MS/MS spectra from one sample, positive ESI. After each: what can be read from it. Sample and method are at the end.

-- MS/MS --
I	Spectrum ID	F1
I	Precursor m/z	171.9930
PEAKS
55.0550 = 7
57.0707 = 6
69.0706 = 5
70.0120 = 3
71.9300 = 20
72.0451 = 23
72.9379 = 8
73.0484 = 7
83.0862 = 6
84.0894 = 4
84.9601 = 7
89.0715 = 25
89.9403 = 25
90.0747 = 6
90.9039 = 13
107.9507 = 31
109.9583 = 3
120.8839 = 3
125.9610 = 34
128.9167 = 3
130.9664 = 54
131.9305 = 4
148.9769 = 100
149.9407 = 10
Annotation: Likely inorganic or metal-containing ion. Estimated probability 0.80. It comes off at 32 s.

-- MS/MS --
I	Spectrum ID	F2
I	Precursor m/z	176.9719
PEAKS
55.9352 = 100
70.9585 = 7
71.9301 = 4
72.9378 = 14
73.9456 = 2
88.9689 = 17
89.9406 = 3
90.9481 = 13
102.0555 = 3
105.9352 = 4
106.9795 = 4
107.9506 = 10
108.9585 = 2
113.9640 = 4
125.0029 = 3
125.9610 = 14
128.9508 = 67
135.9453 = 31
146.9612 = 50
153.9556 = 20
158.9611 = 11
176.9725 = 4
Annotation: Likely inorganic or metal-containing ion. Estimated probability 0.80. It comes off at 30 s.

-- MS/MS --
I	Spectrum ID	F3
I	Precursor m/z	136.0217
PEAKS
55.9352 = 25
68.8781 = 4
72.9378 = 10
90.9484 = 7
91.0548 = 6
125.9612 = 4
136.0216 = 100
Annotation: Likely inorganic or metal-containing ion. Estimated probability 0.80. It comes off at 34 s.

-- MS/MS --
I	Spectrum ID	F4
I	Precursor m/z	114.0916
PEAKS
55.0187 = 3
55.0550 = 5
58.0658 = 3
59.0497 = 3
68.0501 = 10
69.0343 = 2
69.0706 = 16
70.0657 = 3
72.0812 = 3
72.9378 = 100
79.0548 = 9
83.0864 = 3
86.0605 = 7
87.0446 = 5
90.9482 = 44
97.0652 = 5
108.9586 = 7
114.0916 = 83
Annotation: Ion C6H12NO+, likely [M+H]+ of C6H11NO; structure open. It comes off at 30 s.

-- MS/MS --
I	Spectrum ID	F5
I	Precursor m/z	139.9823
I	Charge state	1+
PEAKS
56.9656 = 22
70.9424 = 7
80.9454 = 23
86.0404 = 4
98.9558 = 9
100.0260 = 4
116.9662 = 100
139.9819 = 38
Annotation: Likely inorganic or metal-containing ion. Estimated probability 0.80. It comes off at 41 s.

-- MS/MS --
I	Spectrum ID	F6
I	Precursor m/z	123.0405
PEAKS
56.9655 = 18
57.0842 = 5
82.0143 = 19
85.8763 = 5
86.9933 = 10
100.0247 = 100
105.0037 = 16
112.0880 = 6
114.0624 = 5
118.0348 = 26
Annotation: Likely magnesium adduct ion: MgC4H7N2O+. Estimated probability 0.74. It comes off at 42 s.

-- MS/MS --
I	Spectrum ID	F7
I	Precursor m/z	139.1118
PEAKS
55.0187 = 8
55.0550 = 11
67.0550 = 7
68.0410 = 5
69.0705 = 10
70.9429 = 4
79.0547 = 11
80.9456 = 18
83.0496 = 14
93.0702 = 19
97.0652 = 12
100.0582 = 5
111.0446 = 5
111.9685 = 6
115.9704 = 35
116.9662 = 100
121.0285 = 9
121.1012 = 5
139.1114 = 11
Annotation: The ion is C9H15O+. Much of the strong signal is not assigned to this ion. It comes off at 28 s.

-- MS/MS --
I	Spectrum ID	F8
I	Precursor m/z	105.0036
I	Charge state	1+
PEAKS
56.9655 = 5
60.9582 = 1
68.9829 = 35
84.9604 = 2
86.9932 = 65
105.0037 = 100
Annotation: Likely magnesium adduct ion: MgCH5O4+. Estimated probability 0.92. It comes off at 42 s.

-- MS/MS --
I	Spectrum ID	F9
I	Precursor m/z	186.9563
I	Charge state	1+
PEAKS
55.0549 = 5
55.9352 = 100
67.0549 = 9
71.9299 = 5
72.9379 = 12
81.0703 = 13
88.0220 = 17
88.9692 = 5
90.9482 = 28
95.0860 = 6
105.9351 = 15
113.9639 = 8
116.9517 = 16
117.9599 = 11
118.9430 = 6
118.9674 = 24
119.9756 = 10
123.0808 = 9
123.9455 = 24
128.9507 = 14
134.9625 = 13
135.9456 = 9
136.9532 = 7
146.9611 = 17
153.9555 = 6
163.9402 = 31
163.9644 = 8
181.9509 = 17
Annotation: Likely inorganic or metal-containing ion. Estimated probability 0.80. It comes off at 32 s.

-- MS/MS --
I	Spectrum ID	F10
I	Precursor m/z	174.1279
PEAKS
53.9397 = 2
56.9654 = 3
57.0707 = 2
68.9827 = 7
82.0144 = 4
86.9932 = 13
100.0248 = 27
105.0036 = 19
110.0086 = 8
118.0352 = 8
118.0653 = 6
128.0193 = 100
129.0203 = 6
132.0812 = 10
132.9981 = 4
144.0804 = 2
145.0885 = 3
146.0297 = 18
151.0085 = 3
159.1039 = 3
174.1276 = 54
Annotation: Tentative composition C12H16N+. A better scan would help confirm this. Much of the strong signal is not assigned to this ion. It comes off at 40 s.

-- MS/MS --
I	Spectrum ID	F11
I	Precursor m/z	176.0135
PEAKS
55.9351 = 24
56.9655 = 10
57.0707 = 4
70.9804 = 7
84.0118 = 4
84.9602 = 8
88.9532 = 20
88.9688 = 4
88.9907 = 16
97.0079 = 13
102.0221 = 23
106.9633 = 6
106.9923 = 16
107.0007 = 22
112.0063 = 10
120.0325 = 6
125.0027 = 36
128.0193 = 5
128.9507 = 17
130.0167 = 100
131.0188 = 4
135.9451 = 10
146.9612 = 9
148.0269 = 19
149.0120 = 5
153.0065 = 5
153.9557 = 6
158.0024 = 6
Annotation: Likely calcium adduct ion: CaC3H9N4Cl+. Estimated probability 0.51. It comes off at 41 s.

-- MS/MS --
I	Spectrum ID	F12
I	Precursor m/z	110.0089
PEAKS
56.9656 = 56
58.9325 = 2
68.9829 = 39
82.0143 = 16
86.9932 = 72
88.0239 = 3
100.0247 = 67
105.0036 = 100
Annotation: Likely magnesium adduct ion: MgC3H4NO2+. Estimated probability 0.96. It comes off at 41 s.

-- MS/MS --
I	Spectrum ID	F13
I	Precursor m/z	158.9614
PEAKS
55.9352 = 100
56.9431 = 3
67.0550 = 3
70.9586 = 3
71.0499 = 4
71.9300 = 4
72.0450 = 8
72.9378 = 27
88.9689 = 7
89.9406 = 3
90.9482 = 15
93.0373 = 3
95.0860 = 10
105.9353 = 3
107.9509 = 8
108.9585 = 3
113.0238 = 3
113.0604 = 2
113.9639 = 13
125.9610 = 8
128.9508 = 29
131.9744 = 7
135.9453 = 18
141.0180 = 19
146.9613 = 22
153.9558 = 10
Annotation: Likely inorganic or metal-containing ion. Estimated probability 0.80. It comes off at 40 s.

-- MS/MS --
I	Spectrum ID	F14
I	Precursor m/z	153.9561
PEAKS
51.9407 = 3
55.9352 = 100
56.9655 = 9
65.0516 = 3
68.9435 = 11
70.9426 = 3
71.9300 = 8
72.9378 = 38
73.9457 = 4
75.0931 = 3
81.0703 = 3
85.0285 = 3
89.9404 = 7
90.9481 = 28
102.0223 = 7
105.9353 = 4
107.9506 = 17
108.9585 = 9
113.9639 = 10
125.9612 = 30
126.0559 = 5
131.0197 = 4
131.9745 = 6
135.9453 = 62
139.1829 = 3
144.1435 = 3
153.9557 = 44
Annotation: Likely inorganic or metal-containing ion. Estimated probability 0.80. It comes off at 40 s.

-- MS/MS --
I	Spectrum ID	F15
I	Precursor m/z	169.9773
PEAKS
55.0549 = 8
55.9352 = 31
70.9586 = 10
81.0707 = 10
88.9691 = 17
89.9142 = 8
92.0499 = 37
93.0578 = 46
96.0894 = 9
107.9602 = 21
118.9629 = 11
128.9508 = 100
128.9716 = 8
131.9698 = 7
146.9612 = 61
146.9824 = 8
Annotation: Likely inorganic or metal-containing ion. Estimated probability 0.80. It comes off at 30 s.

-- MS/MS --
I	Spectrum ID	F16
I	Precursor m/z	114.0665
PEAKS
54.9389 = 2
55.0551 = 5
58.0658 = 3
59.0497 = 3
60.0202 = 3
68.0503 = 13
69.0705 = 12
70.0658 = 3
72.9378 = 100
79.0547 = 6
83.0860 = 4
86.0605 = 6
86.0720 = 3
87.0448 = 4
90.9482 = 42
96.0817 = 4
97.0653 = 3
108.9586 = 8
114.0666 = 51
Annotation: Tentative composition C4H8N3O+. It comes off at 36 s.

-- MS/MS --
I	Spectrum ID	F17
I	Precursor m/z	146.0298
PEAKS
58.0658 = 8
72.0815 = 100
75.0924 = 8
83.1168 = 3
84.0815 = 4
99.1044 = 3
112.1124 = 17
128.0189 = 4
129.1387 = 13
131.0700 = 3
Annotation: No confident match or formula. It comes off at 42 s.

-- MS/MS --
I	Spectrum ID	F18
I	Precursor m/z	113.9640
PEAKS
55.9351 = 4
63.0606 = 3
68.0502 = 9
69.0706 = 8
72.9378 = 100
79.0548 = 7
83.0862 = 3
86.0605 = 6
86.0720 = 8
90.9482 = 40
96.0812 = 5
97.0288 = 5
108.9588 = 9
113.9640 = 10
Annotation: Likely iron adduct ion: FeC2H4NO+. Estimated probability 0.97. It comes off at 35 s.

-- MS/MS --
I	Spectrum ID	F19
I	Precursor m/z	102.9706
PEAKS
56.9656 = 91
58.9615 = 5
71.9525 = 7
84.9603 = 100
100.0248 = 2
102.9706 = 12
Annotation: Likely inorganic or metal-containing ion. Estimated probability 0.80. It comes off at 41 s.

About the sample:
Species: Mus musculus
MS platform: Q Exactive
Preparation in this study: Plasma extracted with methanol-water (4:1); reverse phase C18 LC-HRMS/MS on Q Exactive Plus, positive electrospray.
Extract: methanol-water (4:1)
Method: C18 positive, Q Exactive Plus
Material: blood plasma
Treatment: prebiotic
Strain: C57Bl/6j
Health: healthy
Dataset: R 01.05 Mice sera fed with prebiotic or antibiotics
Keywords: C57Bl/6, Mice, plasma
Repository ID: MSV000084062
